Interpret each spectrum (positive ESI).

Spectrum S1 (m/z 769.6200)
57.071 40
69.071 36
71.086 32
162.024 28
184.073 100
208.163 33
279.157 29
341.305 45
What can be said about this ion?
Tentatively the lipid SM 39:3;O2 (C44H85N2O6P, [M+H]+). The spectrum may be mixed. Retention time: 183 s. Energy setting: 30.
Assigned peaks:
57.071 C4H9+
69.071 C5H9+
71.086 C5H11+
184.073 C5H15NO4P+
341.305 C21H41O3+

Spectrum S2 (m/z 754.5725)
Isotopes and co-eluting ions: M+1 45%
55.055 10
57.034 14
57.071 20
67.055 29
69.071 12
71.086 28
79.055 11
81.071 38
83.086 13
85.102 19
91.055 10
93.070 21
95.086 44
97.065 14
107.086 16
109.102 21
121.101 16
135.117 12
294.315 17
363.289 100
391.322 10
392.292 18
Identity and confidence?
Composition C43H81NO7P+; not identified further. Likely class: Glycerophospholipids. Retention time: 183 s. Energy setting: 30.
Assigned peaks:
55.055 C4H7+
57.034 C3H5O+
57.071 C4H9+
67.055 C5H7+
69.071 C5H9+
71.086 C5H11+
79.055 C6H7+
81.071 C6H9+
83.086 C6H11+
85.102 C6H13+
91.055 C7H7+
93.070 C7H9+
95.086 C7H11+
97.065 C6H9O+
107.086 C8H11+
109.102 C8H13+
121.101 C9H13+
135.117 C10H15+
294.315 C20H40N+
391.322 C25H43O3+

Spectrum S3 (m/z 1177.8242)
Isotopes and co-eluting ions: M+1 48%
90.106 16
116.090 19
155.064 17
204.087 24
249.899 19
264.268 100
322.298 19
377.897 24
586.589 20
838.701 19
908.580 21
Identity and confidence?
Best ion formula, uncertain: C62H117N2O18+. Another ion of the same compound would help confirm this. Retention time: 187 s. Energy setting: 30.

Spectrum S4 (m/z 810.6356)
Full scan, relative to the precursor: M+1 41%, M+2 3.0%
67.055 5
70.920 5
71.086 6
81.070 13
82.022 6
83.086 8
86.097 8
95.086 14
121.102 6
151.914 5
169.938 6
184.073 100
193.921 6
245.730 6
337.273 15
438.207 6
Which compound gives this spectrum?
Best ion formula, uncertain: C47H89NO7P+. Retention time: 193 s. Energy setting: 30.
Assigned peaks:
67.055 C5H7+
71.086 C5H11+
81.070 C6H9+
83.086 C6H11+
86.097 C5H12N+
95.086 C7H11+
121.102 C9H13+
184.073 C5H15NO4P+

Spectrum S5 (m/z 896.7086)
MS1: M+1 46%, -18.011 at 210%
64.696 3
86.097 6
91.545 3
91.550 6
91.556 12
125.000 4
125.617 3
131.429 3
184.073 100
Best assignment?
Probably PC 44:3, C52H98NO8P, as [M+H]+. Retention time: 193 s. Energy setting: 30.
Assigned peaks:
86.097 C5H12N+
125.000 C2H6O4P+
184.073 C5H15NO4P+

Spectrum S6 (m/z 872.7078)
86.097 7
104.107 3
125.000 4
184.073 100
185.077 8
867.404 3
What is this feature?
Probably PC 42:1, C50H98NO8P, as [M+H]+. The spectrum may be mixed. Retention time: 200 s. Energy setting: 30.
Assigned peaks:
86.097 C5H12N+
184.073 C5H15NO4P+

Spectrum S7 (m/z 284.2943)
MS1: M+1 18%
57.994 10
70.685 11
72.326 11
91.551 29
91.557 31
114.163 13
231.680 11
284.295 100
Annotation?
Best ion formula, uncertain: C18H38NO+. This scan alone may not settle the call. Retention time: 200 s. Energy setting: 30.

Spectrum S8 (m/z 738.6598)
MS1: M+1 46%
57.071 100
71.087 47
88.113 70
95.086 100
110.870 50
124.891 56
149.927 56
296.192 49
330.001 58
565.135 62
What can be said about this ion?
Best ion formula, uncertain: C45H88NO6+. Retention time: 206 s. Energy setting: 30.

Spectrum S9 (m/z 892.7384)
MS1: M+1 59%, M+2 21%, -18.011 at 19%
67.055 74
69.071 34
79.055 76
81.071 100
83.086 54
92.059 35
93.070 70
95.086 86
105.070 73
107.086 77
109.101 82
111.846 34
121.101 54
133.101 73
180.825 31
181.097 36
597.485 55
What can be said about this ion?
Best ion formula, uncertain: C55H99NNaO6+. Another ion of the same compound would help confirm this. Retention time: 207 s. Energy setting: 30.
Assigned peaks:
67.055 C5H7+
69.071 C5H9+
79.055 C6H7+
81.071 C6H9+
83.086 C6H11+
93.070 C7H9+
95.086 C7H11+
105.070 C8H9+
107.086 C8H11+
109.101 C8H13+
121.101 C9H13+
133.101 C10H13+
597.485 C37H66NaO4+

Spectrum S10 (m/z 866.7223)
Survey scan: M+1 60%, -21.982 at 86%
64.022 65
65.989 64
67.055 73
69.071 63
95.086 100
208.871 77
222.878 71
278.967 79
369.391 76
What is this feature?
Best ion formula, uncertain: C55H96NO6+. Retention time: 208 s. Energy setting: 30.

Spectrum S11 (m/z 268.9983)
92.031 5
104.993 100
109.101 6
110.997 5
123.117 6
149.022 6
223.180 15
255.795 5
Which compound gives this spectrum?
No formula scored well. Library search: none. The spectrum may be mixed. Retention time: 209 s. Energy setting: 30.

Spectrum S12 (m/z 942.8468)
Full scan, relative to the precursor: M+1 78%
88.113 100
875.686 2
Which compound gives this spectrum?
Best ion formula, uncertain: C60H112NO6+. Retention time: 213 s. Energy setting: 30.

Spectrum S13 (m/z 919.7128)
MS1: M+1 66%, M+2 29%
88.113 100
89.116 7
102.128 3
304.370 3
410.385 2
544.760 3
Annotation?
Best ion formula, uncertain: C57H100KO6+. Another ion of the same compound would help confirm this. Much of the strong signal is not assigned to this ion. Retention time: 214 s. Energy setting: 30.

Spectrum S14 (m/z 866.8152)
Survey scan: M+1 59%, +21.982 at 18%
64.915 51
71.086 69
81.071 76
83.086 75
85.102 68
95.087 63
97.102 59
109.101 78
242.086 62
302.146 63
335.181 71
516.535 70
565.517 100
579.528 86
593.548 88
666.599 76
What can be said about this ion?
Composition C54H108NO6+; not identified further. Retention time: 220 s. Energy setting: 30.

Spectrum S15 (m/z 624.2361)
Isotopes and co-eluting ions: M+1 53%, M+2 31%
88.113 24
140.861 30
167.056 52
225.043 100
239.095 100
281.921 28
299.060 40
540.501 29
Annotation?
Likely siloxane background ion. This scan alone may not settle the call. Retention time: 223 s. Energy setting: 30.

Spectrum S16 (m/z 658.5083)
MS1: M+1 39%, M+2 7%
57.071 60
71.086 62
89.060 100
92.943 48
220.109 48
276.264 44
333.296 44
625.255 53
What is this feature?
Likely formula C33H68O11 ([M+NH4]+, ion C33H72NO11+). Retention time: 224 s. Energy setting: 30.

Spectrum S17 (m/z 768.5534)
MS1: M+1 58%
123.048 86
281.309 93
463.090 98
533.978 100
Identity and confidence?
Best ion formula, uncertain: C43H79NO8P+. Much of the strong signal is not assigned to this ion. Retention time: 228 s. Energy setting: 30.

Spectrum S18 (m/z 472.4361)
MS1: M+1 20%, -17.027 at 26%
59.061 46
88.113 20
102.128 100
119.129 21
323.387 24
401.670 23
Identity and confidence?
No formula scored well. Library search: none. Retention time: 229 s. Energy setting: 30.

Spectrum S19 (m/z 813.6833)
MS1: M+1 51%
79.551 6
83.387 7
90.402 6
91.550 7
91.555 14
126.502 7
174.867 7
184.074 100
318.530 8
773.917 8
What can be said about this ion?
Probably SM 42:2;O2, C47H93N2O6P, as [M+H]+. Retention time: 246 s. Energy setting: 30.
Assigned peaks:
184.074 C5H15NO4P+

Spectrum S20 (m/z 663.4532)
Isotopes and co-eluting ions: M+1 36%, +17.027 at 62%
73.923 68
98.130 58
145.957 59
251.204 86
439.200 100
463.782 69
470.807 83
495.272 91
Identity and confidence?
Best ion formula, uncertain: C42H64O4P+. Much of the strong signal is not assigned to this ion. Retention time: 274 s. Energy setting: 30.

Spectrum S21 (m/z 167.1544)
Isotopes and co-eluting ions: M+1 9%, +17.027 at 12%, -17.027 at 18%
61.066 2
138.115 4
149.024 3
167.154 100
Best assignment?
Best ion formula, uncertain: C10H19N2+. Retention time: 291 s. Energy setting: 30.

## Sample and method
Sample origin: Homo sapiens
Acquired on: Thermo Q Exactive Orbitrap
Clinical group: maple syrup urine disease
Material: whole blood
Method: reversed-phase C18, positive mode
Extract: methanol
Run details: chromatography: Reversed phase; Phenomenex Kinetex C18 (30 x 2.1mm,1.7um); sample source: Whole blood
Dataset: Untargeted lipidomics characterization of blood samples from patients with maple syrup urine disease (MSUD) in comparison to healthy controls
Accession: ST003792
